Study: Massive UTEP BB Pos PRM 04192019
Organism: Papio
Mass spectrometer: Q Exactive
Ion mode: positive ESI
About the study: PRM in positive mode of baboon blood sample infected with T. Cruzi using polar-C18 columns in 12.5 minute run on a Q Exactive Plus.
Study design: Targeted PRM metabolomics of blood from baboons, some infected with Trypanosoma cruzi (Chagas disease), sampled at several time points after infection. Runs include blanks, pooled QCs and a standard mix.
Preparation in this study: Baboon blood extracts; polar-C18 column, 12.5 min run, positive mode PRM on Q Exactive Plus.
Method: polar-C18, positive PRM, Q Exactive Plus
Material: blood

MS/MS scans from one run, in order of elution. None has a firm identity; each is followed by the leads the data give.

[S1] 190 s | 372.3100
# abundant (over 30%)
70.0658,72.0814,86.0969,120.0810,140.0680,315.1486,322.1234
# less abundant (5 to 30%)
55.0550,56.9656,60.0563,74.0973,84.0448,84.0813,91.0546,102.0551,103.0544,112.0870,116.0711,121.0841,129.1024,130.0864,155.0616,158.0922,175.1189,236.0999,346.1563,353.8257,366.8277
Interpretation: Ion formula probably C21H42NO4+. A better scan would help confirm this.
Assigned peaks: 130.0864 C6H12NO2+ | 120.0810 C8H10N+ | 116.0711 C5H10NO2+ | 103.0544 C8H7+ | 102.0551 C4H8NO2+ | 91.0546 C7H7+ | 86.0969 C5H12N+ | 84.0813 C5H10N+ | 84.0448 C4H6NO+ | 74.0973 C4H12N+ | 72.0814 C4H10N+ | 70.0658 C4H8N+ | 55.0550 C4H7+

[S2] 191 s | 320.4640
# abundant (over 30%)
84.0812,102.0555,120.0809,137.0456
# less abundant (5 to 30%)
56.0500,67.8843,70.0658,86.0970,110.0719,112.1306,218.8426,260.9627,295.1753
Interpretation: Low-mass fragments fit 120.0809 C8H10N+, 102.0555 C4H8NO2+, 86.0970 C5H12N+, 84.0812 C5H10N+, 70.0658 C4H8N+, 56.0500 C3H6N+.

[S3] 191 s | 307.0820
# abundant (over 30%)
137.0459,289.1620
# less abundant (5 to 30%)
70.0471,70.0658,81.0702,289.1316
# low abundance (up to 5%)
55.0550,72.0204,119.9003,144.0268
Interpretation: Low-mass fragments fit 81.0702 C6H9+, 70.0658 C4H8N+.

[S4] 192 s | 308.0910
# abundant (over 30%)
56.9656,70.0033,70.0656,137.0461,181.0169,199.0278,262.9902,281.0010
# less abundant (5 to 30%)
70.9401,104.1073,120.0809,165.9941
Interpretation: Ion formula probably C17H11N5Na+. A better scan would help confirm this.

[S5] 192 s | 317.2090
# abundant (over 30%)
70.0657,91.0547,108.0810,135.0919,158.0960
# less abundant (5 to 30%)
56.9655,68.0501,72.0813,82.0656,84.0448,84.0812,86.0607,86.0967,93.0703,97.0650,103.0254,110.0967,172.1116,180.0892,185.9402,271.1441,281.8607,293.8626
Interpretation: Low-mass fragments fit 110.0967 C7H12N+, 108.0810 C7H10N+, 93.0703 C7H9+, 91.0547 C7H7+, 86.0967 C5H12N+, 86.0607 C4H8NO+, 84.0812 C5H10N+, 84.0448 C4H6NO+, 82.0656 C5H8N+, 72.0813 C4H10N+, 70.0657 C4H8N+, 68.0501 C4H6N+.

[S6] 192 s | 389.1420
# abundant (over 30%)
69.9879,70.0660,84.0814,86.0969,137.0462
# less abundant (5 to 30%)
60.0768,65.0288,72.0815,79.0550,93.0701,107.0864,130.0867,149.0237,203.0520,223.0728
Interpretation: Low-mass fragments fit 107.0864 C8H11+, 93.0701 C7H9+, 86.0969 C5H12N+, 84.0814 C5H10N+, 79.0550 C6H7+, 72.0815 C4H10N+, 70.0660 C4H8N+.

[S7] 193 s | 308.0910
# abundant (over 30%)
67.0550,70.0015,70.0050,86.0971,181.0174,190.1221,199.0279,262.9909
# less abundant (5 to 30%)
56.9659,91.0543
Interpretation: Ion formula probably C17H11N5Na+. A better scan would help confirm this.

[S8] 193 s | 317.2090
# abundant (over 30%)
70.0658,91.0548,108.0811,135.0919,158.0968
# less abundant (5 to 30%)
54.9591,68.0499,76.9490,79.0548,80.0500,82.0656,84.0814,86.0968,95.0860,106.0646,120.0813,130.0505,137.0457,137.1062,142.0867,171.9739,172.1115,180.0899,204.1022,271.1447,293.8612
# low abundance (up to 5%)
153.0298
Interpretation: Low-mass fragments fit 130.0505 C5H8NO3+, 108.0811 C7H10N+, 95.0860 C7H11+, 91.0548 C7H7+, 86.0968 C5H12N+, 84.0814 C5H10N+, 82.0656 C5H8N+, 80.0500 C5H6N+, 79.0548 C6H7+, 70.0658 C4H8N+, 68.0499 C4H6N+.

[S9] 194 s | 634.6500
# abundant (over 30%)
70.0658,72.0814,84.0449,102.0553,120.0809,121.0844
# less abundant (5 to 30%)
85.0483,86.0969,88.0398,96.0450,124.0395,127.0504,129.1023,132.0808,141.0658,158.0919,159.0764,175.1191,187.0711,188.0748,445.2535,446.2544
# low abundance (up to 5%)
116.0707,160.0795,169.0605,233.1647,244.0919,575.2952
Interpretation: Ranked ion formulas (unconfirmed): C42H84NO2+, score 0.41. Low-mass fragments fit 120.0809 C8H10N+, 102.0553 C4H8NO2+, 88.0398 C3H6NO2+, 86.0969 C5H12N+, 84.0449 C4H6NO+, 72.0814 C4H10N+, 70.0658 C4H8N+.

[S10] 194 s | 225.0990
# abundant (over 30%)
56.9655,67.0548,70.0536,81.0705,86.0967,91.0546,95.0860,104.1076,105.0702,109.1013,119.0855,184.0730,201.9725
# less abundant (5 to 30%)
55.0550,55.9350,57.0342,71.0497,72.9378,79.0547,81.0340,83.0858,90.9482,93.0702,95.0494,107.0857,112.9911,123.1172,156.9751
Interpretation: Low-mass fragments fit 109.1013 C8H13+, 107.0857 C8H11+, 105.0702 C8H9+, 104.1076 C5H14NO+, 95.0860 C7H11+, 93.0702 C7H9+, 91.0546 C7H7+, 86.0967 C5H12N+, 83.0858 C6H11+, 81.0705 C6H9+, 79.0547 C6H7+, 67.0548 C5H7+, 57.0342 C3H5O+, 55.0550 C4H7+.

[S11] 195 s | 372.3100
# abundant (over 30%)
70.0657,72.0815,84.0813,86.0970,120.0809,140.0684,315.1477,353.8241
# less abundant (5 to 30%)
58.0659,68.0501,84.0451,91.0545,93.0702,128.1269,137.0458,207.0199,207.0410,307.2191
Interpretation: Ion formula probably C21H42NO4+. A better scan would help confirm this.
Assigned peaks: 120.0809 C8H10N+ | 93.0702 C7H9+ | 91.0545 C7H7+ | 86.0970 C5H12N+ | 84.0813 C5H10N+ | 84.0451 C4H6NO+ | 72.0815 C4H10N+ | 70.0657 C4H8N+ | 68.0501 C4H6N+ | 58.0659 C3H8N+

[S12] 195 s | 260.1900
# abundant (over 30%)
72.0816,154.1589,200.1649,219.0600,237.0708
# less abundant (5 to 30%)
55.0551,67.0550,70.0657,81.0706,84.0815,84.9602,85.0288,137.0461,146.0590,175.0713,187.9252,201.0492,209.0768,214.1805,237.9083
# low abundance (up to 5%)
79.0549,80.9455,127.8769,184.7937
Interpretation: Low-mass fragments fit 154.1589 C10H20N+, 84.0815 C5H10N+, 81.0706 C6H9+, 72.0816 C4H10N+, 70.0657 C4H8N+, 67.0550 C5H7+, 55.0551 C4H7+.

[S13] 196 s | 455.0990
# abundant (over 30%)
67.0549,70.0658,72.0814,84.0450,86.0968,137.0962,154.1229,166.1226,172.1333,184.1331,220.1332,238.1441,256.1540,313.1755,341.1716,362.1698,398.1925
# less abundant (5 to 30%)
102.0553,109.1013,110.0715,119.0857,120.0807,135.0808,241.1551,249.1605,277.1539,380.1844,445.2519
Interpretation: Low-mass fragments fit 119.0857 C9H11+, 109.1013 C8H13+, 102.0553 C4H8NO2+, 86.0968 C5H12N+, 84.0450 C4H6NO+, 72.0814 C4H10N+, 70.0658 C4H8N+, 67.0549 C5H7+.

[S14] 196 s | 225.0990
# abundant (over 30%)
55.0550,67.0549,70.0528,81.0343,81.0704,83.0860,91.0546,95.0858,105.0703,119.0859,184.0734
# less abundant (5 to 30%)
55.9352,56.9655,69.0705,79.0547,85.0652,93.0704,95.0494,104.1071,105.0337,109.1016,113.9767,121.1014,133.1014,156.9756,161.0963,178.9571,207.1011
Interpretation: Ranked ion formulas (unconfirmed): C9H13N4O3+, score 0.31. Low-mass fragments fit 133.1014 C10H13+, 121.1014 C9H13+, 119.0859 C9H11+, 109.1016 C8H13+, 105.0703 C8H9+, 104.1071 C5H14NO+, 95.0858 C7H11+, 93.0704 C7H9+, 91.0546 C7H7+, 83.0860 C6H11+, 81.0704 C6H9+, 79.0547 C6H7+, 69.0705 C5H9+, 67.0549 C5H7+, 55.0550 C4H7+.

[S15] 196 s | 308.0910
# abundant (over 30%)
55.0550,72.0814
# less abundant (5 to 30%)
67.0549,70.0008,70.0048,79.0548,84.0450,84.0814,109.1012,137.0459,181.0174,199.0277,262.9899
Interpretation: Ion formula probably C17H11N5Na+. A better scan would help confirm this.

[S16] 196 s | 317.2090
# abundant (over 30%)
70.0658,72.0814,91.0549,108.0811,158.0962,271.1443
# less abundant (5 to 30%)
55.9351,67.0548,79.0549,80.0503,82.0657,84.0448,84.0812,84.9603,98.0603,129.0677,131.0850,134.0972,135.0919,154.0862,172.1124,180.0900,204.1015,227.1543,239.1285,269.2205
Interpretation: Low-mass fragments fit 108.0811 C7H10N+, 91.0549 C7H7+, 84.0812 C5H10N+, 84.0448 C4H6NO+, 82.0657 C5H8N+, 80.0503 C5H6N+, 79.0549 C6H7+, 72.0814 C4H10N+, 70.0658 C4H8N+, 67.0548 C5H7+.

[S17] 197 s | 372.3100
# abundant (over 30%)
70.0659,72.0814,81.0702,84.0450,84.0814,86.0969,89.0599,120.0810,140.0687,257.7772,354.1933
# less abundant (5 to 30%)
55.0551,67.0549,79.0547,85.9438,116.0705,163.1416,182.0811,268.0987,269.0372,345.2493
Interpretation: Ion formula probably C21H42NO4+. A better scan would help confirm this.
Assigned peaks: 120.0810 C8H10N+ | 116.0705 C5H10NO2+ | 86.0969 C5H12N+ | 84.0814 C5H10N+ | 84.0450 C4H6NO+ | 81.0702 C6H9+ | 79.0547 C6H7+ | 72.0814 C4H10N+ | 70.0659 C4H8N+ | 67.0549 C5H7+ | 55.0551 C4H7+

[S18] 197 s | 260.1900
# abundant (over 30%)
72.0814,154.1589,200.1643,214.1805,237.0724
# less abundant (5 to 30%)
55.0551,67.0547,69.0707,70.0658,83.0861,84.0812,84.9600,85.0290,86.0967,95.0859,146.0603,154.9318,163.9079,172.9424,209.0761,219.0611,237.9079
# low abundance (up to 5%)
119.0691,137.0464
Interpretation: Low-mass fragments fit 154.1589 C10H20N+, 95.0859 C7H11+, 86.0967 C5H12N+, 84.0812 C5H10N+, 83.0861 C6H11+, 72.0814 C4H10N+, 70.0658 C4H8N+, 69.0707 C5H9+, 67.0547 C5H7+, 55.0551 C4H7+.

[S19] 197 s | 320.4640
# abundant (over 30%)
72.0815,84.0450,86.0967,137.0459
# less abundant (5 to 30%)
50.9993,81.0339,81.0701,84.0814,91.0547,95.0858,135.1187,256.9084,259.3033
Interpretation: Low-mass fragments fit 95.0858 C7H11+, 91.0547 C7H7+, 86.0967 C5H12N+, 84.0814 C5H10N+, 84.0450 C4H6NO+, 81.0701 C6H9+, 72.0815 C4H10N+.
